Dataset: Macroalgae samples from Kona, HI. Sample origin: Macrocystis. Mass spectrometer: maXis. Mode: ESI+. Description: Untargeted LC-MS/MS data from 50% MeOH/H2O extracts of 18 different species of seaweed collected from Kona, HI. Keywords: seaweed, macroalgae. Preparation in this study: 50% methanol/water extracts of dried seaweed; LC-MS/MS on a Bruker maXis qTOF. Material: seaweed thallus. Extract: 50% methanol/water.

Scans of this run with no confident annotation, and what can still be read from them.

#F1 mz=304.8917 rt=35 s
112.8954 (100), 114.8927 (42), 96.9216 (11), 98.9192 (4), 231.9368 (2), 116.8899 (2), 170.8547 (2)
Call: Reads as inorganic or metal-containing ion.

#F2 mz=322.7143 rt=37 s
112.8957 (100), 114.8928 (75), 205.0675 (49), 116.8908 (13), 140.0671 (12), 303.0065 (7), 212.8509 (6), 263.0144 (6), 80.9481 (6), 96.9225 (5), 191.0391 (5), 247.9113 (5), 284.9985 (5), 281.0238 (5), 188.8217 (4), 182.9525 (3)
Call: Reads as inorganic or metal-containing ion.

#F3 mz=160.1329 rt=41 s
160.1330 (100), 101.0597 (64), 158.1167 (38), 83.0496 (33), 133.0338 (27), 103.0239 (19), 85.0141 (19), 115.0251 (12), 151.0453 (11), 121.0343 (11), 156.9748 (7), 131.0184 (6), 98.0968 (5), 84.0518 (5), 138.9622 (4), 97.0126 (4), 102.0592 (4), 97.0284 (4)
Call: The ion is C8H18NO2+.

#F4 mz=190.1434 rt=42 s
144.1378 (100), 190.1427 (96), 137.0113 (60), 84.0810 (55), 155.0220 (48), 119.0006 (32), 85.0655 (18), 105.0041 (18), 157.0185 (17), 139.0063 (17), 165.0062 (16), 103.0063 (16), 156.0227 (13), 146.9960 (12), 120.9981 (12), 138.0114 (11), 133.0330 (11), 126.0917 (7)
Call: C9H20NO3+; most likely C9H19NO3 as [M+H]+. No structure assigned.

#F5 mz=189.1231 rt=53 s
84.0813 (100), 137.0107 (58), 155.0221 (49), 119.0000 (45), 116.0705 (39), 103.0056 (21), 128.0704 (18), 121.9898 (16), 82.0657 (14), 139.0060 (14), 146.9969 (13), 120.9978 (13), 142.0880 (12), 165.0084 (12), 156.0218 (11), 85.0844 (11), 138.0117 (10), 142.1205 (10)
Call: C8H17N2O3+; most likely C8H16N2O3 as [M+H]+. No structure assigned. Some main peaks are unassigned, so the spectrum may be mixed.

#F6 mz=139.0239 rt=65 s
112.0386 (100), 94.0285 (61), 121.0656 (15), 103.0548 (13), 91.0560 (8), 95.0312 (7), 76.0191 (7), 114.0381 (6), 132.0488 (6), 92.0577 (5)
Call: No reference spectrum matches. Formula: undetermined.

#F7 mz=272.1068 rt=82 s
123.0917 (100, C7H11N2+), 154.0551 (60, C7H10N2S+•), 169.0786 (56, C8H13N2S+), 141.0477 (47, C6H9N2S+), 153.0479 (31, C7H9N2S+), 138.0490 (23, C8H10S+•), 272.1054 (13, precursor), 213.0704 (11), 137.0440 (11), 211.0230 (9), 228.1162 (9, C10H18N3OS+), 156.0711 (9), 186.1055 (8, C8H16N3S+), 230.0976 (8), 124.0962 (8), 170.0829 (8), 142.0515 (7), 182.0455 (6)
Call: C11H18N3O3S+; most likely C11H17N3O3S as [M+H]+. No structure assigned. Class: Carboxylic acids and derivatives.
Ranked candidates for C11H17N3O3S [M+H]+: 0.17 CSc1c(CC(NC(C)=O)C(=O)[O-])[n+](C)cn1C (in silico); 0.83 something else

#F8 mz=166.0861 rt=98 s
120.0807 (100, C8H10N+), 103.0543 (98, C8H7+), 121.0857 (12), 84.9605 (11), 93.0719 (9), 79.0565 (8), 91.0552 (5), 104.0564 (5), 105.0440 (4), 95.0475 (3)
Call: Tentative composition C9H12NO2+. The call may need more than this one scan.
Ranked candidates for C9H11NO2 [M+H]+: 0.16 Phenylalanine, NC(Cc1ccccc1)C(=O)O; 0.84 something else

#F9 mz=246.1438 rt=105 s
120.0806 (100, C8H10N+), 121.0839 (14), 166.0864 (11, C9H12NO2+), 103.0541 (7, C8H7+), 141.1027 (5, C7H13N2O+)
Call: C10H20N3O4+; most likely C10H19N3O4 as [M+H]+. No structure assigned. A better scan would help confirm this.
Ranked candidates for C10H19N3O4 [M+H]+: 0.20 Asn-Leu, CC(C)CC(NC(=O)C(N)CC(N)=O)C(=O)O; 0.80 something else

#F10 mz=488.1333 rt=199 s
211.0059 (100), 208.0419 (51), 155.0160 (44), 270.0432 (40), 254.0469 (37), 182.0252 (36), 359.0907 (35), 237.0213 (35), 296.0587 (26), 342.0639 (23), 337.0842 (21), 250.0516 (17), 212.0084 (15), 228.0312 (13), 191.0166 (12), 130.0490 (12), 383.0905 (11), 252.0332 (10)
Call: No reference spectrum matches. Formula: undetermined. Mass differences fit C5H7NO3 to 359.0907.

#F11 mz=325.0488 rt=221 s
266.0115 (100, C11H8NO5S+), 248.0012 (34, C11H6NO4S+), 267.0138 (11), 193.0426 (8, C9H9N2OS+), 186.0175 (8), 237.0314 (7), 127.0314 (7, C5H7N2S+), 280.1618 (6), 249.0034 (6), 192.0081 (6), 268.0147 (6), 222.0223 (4, C10H8NO3S+)
Call: Tentative composition C13H13N2O6S+.

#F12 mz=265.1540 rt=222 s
120.0808 (100, C8H10N+), 116.0698 (13, C5H10NO2+), 103.0535 (10, C8H7+), 121.0844 (8), 166.0875 (6), 107.0480 (6), 127.0313 (5), 157.1024 (4)
Call: C14H21N2O3+; most likely C14H20N2O3 as [M+H]+. No structure assigned. Class: Carboxylic acids and derivatives. A better scan would help confirm this.

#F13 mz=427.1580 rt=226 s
150.0775 (100, C6H8N5+), 151.0802 (12), 295.1124 (11, C10H19N2O8+), 120.0808 (7, C8H10N+), 185.0997 (5), 215.1420 (4), 296.1130 (3), 136.0588 (3), 226.0754 (3), 425.2073 (3)
Call: C16H23N6O8+; most likely C16H22N6O8 as [M+H]+. No structure assigned. Class: Purine nucleosides.
Ranked candidates for C16H22N6O8 [M+H]+: 0.51 CC(O)C(NC(=O)N(C)c1ncnc2c1ncn2C1OC(CO)C(O)C1O)C(=O)O; 0.03 CN(C(=O)NC1OCC(O)C1O)c1ncnc2c1ncn2C1OC(CO)C(O)C1O; 0.46 something else

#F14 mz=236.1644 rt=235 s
236.1643 (100, precursor), 218.1530 (73, C14H20NO+), 122.0960 (37, C8H12N+), 152.1068 (29, C9H14NO+), 96.0800 (22, C6H10N+), 105.0706 (18, C8H9+), 194.1528 (17, C12H20NO+), 140.1061 (17, C8H14NO+), 208.1708 (17), 153.1141 (14), 219.1536 (13), 200.1441 (12, C14H18N+), 131.0859 (11, C10H11+), 164.1080 (11), 134.0978 (10), 154.0863 (10, C8H12NO2+), 190.1593 (10, C13H20N+), 154.1226 (9, C9H16NO+)
Call: C14H22NO2+; most likely C14H21NO2 as [M+H]+. No structure assigned.
Ranked candidates for C14H21NO2 [M+H]+: 0.09 JBIR-54, CCC=CC=CC(C)(O)C1=CC(=O)CC(C)N1; 0.03 7-ethyl-1-azatricyclo[6.4.1.04,13]tridecane-6,12-dione, CCC1C(=O)CC2CCN3C(=O)CCCC1C23; 0.88 something else

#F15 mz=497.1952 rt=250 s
217.0815 (100, C8H13N2O5+), 171.0761 (76, C7H11N2O3+), 207.0475 (32, C11H11O2S+), 130.0492 (31, C5H8NO3+), 205.0313 (22, C11H9O2S+), 200.0548 (18, C8H10NO5+), 201.1233 (16, C9H17N2O3+), 88.0389 (14, C3H6NO2+), 179.0539 (13, C6H11O6+), 203.1424 (13, C14H19O+), 161.1313 (11, C12H17+), 191.0703 (11, C11H11O3+), 247.1313 (9), 159.1157 (9, C12H15+), 218.0861 (8), 147.0821 (8), 172.0799 (8), 166.0849 (7)
Call: Tentative composition C23H33N2O8S+.
